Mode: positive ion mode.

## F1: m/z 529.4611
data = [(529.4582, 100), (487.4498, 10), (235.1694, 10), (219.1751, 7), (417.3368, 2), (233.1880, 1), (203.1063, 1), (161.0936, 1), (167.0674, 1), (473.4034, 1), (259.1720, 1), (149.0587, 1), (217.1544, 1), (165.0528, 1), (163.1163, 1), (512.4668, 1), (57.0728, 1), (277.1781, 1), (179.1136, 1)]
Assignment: Losses from the precursor: C2H2O to 487.4498. Assigned ions: 487.4498 C33H59O2+, 235.1694 C15H23O2+, 219.1751 C15H23O+. Tentative composition C35H61O3+. Elutes at 7.4 min.
Chance of each structure for C35H60O3 [M+H]+: 0.12 CCCCCCCCCCCCCCCCCCOC(=O)C=Cc1cc(C(C)(C)C)c(O)c(C(C)(C)C)c1; 0.88 none of these

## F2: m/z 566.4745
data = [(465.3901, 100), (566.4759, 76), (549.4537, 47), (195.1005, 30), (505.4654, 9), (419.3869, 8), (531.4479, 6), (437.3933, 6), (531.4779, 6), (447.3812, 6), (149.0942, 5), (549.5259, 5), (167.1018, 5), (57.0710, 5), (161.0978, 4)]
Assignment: Formula candidates: C34H64NO5+ (55% of fragment height). Elutes at 7.3 min.

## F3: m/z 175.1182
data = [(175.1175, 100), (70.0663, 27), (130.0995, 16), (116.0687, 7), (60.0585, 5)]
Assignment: Composition C6H15N4O2+; not identified further. Elutes at 7.0 min.

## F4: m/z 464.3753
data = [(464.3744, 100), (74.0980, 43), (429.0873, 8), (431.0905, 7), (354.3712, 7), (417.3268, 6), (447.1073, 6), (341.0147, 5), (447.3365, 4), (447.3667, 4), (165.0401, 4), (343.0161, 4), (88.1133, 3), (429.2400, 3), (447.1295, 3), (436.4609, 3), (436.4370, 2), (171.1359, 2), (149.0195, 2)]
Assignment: Tentative composition C28H50NO4+. A better scan would help confirm this. Elutes at 6.6 min.

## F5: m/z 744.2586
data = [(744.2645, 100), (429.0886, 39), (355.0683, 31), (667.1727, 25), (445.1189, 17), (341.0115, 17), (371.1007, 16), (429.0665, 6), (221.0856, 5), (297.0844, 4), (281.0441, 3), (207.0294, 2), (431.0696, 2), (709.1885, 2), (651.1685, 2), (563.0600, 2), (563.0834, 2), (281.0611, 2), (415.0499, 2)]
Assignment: Reads as siloxane background ion. Elutes at 6.7 min.

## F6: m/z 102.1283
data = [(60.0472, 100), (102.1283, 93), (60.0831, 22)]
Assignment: Tentative composition C6H16N+. Elutes at 6.6 min.

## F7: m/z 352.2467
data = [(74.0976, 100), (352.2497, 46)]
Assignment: Tentative composition C20H34NO4+. This spectrum alone may not be enough to confirm it. Elutes at 7.0 min.

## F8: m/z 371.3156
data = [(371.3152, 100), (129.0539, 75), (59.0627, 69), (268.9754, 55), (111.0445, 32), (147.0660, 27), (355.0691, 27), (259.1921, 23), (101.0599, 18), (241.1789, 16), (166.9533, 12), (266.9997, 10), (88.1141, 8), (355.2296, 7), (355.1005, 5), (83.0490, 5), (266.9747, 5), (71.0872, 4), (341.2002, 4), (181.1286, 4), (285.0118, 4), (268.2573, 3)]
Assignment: Small ions: 111.0445 C6H7O2+, 101.0599 C5H9O2+. Elutes at 7.1 min.

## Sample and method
Run type: standard
Material: lipid standards
Method: QTOF positive mode
Dataset: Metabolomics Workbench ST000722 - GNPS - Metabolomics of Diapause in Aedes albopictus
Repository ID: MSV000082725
